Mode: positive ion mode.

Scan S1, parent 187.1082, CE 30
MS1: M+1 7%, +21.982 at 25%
mass:70.0653 | abundance:15 | annotation:C4H8N+; mass:116.0709 | abundance:100 | annotation:C5H10NO2+; mass:119.9755 | abundance:4; mass:187.1086 | abundance:19 | annotation:C8H15N2O3+ (precursor)
ID: Likely Alanyl-proline, CC(N)C(=O)N1CCCC1C(=O)O or a close isomer (C8H14N2O3, [M+H]+). It comes off at 499 s.
Structure candidates for C8H14N2O3 [M+H]+, most likely first: Alanyl-proline, CC(N)C(=O)N1CCCC1C(=O)O (74%); something else (26%)

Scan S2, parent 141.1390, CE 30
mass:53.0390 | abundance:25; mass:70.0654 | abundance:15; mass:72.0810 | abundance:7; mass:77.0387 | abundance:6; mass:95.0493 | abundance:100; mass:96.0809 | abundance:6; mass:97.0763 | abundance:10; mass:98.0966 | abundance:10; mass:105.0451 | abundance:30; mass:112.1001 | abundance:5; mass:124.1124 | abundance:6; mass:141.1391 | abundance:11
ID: C8H17N2+; most likely C8H16N2 as [M+H]+. No structure assigned. Some main peaks are unassigned, so the spectrum may be mixed. The spectrum may be mixed. It comes off at 499 s.

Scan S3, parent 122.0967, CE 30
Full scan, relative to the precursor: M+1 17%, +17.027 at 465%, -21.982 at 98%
mass:70.0552 | abundance:1; mass:79.0543 | abundance:1 | annotation:C6H7+; mass:122.0967 | abundance:100 | annotation:C8H12N+ (precursor)
ID: The ion is C8H12N+. A better scan would help confirm this. It comes off at 499 s.

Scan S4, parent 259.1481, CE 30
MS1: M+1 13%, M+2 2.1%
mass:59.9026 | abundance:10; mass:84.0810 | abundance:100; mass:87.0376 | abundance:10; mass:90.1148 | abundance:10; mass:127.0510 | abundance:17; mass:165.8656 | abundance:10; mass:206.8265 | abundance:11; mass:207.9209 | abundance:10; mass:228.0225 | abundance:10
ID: Fragments with one fitting formula: 84.0810 C5H10N+. Ranked ion formulas (unconfirmed): C12H23N2O2S+ (score 0.10, explains 27%). It comes off at 502 s.

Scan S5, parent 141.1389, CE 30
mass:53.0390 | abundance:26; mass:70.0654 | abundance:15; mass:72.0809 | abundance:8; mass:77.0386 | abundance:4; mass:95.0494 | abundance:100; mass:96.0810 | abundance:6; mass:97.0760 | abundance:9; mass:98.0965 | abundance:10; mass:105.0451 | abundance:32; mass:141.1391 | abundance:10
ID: C8H17N2+; most likely C8H16N2 as [M+H]+. No structure assigned. Some main peaks are unassigned, so the spectrum may be mixed. The spectrum may be mixed. It comes off at 503 s.

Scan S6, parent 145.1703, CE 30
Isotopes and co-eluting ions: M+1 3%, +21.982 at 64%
mass:58.0654 | abundance:61 | annotation:C3H8N+; mass:62.9294 | abundance:8; mass:79.8886 | abundance:5; mass:100.1124 | abundance:85 | annotation:C6H14N+; mass:121.9663 | abundance:100
ID: C8H21N2+; most likely C8H20N2 as [M+H]+. No structure assigned. Likely class: Organonitrogen compounds. It comes off at 504 s.
Structure candidates for C8H20N2 [M+H]+, most likely first: 1-N,1-N,3-N,3-N-tetramethylbutane-1,3-diamine, CC(CCN(C)C)N(C)C (12%); 1-N,3-N-diethylbutane-1,3-diamine, CCNCCC(C)NCC (3%); something else (85%)

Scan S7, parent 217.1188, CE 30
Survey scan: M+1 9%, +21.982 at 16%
mass:70.0653 | abundance:100 | annotation:C4H8N+; mass:74.0602 | abundance:9 | annotation:C3H8NO+; mass:95.0492 | abundance:8 | annotation:C6H7O+; mass:96.0526 | abundance:10; mass:116.0708 | abundance:28 | annotation:C5H10NO2+; mass:142.9963 | abundance:19; mass:143.9995 | abundance:27; mass:160.0225 | abundance:14; mass:161.0262 | abundance:19; mass:217.1189 | abundance:38 | annotation:C9H17N2O4+ (precursor)
ID: Tentatively H-thr-pro-oh, CC(O)C(N)C(=O)N1CCCC1C(=O)O or a related isomer (C9H16N2O4, [M+H]+). A better scan would help confirm this. It comes off at 504 s.
Structure candidates for C9H16N2O4 [M+H]+, most likely first: H-thr-pro-oh, CC(O)C(N)C(=O)N1CCCC1C(=O)O (61%); something else (39%)

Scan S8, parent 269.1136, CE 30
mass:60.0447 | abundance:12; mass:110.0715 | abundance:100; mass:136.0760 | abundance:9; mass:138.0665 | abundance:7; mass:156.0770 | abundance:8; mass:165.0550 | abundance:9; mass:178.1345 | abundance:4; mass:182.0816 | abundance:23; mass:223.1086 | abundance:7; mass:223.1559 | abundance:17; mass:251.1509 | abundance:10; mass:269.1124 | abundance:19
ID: The ion is C12H17N2O5+. This ion alone may not settle the call. The spectrum may be mixed. It comes off at 505 s.

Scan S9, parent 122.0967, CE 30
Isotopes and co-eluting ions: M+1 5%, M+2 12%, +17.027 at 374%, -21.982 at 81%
mass:79.0542 | abundance:1 | annotation:C6H7+; mass:107.0731 | abundance:1 | annotation:C7H9N+•; mass:122.0967 | abundance:100 | annotation:C8H12N+ (precursor)
ID: C8H12N+; most likely C8H11N as [M+H]+. No structure assigned. A better scan would help confirm this. It comes off at 506 s.
Structure candidates for C8H11N [M+H]+, most likely first: 2,4,6-Trimethylpyridine, Cc1cc(C)nc(C)c1 (36%); 2,6-Xylidine, Cc1cccc(C)c1N (7%); something else (57%)

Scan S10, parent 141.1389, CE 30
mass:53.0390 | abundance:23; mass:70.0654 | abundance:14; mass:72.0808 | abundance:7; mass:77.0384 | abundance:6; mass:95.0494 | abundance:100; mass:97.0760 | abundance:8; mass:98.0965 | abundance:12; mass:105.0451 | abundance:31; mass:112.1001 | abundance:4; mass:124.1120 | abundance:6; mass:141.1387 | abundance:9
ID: C8H17N2+; most likely C8H16N2 as [M+H]+. No structure assigned. Some main peaks are unassigned, so the spectrum may be mixed. The spectrum may be mixed. It comes off at 506 s.

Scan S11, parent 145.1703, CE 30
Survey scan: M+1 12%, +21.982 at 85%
mass:58.0655 | abundance:52 | annotation:C3H8N+; mass:62.9293 | abundance:8; mass:100.1122 | abundance:82 | annotation:C6H14N+; mass:121.9665 | abundance:100; mass:145.1705 | abundance:12 | annotation:C8H21N2+ (precursor)
ID: C8H21N2+; most likely C8H20N2 as [M+H]+. No structure assigned. Likely class: Organonitrogen compounds. It comes off at 507 s.
Structure candidates for C8H20N2 [M+H]+, most likely first: 1-N,1-N,3-N,3-N-tetramethylbutane-1,3-diamine, CC(CCN(C)C)N(C)C (12%); 1-N,3-N-diethylbutane-1,3-diamine, CCNCCC(C)NCC (3%); something else (85%)

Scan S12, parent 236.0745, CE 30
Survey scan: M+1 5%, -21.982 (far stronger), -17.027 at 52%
mass:139.9108 | abundance:4; mass:141.0012 | abundance:22 | annotation:C6H5O2S+; mass:165.1044 | abundance:5; mass:219.0482 | abundance:100 | annotation:C12H11O2S+
ID: Ion formula probably C12H14NO2S+. It comes off at 508 s.

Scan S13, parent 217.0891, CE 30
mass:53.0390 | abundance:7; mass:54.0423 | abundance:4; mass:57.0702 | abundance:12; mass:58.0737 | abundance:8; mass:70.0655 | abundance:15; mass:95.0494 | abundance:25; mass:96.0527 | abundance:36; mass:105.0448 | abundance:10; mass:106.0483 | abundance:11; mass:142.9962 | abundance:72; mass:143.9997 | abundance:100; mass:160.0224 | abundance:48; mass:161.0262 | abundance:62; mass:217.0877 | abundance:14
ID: Probably not a sample metabolite as such: magnesium adduct ion, MgC4H16N3O4Na+. It comes off at 509 s.

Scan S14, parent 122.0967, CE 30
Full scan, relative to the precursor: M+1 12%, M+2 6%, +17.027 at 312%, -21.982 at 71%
mass:79.0544 | abundance:2 | annotation:C6H7+; mass:81.0702 | abundance:1 | annotation:C6H9+; mass:107.0736 | abundance:1 | annotation:C7H9N+•; mass:122.0967 | abundance:100 | annotation:C8H12N+ (precursor)
ID: C8H12N+; most likely C8H11N as [M+H]+. No structure assigned. It comes off at 509 s.
Structure candidates for C8H11N [M+H]+, most likely first: 2,4,6-Trimethylpyridine, Cc1cc(C)nc(C)c1 (23%); 2,6-Xylidine, Cc1cccc(C)c1N (8%); something else (69%)

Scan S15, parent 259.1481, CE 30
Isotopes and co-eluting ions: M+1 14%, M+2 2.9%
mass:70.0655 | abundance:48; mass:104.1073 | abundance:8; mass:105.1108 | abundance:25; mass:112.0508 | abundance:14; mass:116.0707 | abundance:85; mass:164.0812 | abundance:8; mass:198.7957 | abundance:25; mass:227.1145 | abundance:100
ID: Fragments with one fitting formula: 116.0707 C5H10NO2+, 104.1073 C5H14NO+, 70.0655 C4H8N+. It comes off at 510 s.

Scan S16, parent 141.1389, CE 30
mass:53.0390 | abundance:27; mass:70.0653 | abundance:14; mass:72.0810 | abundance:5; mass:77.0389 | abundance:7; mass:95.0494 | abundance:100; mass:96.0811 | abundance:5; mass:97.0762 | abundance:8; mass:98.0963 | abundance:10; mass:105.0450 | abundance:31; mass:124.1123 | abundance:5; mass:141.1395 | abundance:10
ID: C8H17N2+; most likely C8H16N2 as [M+H]+. No structure assigned. Some main peaks are unassigned, so the spectrum may be mixed. The spectrum may be mixed. It comes off at 510 s.

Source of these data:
MS platform: Thermo Q Exactive Plus Orbitrap
Study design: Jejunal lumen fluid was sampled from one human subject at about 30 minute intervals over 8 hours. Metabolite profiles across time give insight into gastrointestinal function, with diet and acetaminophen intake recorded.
Run type: pooled QC
Method: HILIC, positive mode
Sample metadata: material: Jejunum
Title: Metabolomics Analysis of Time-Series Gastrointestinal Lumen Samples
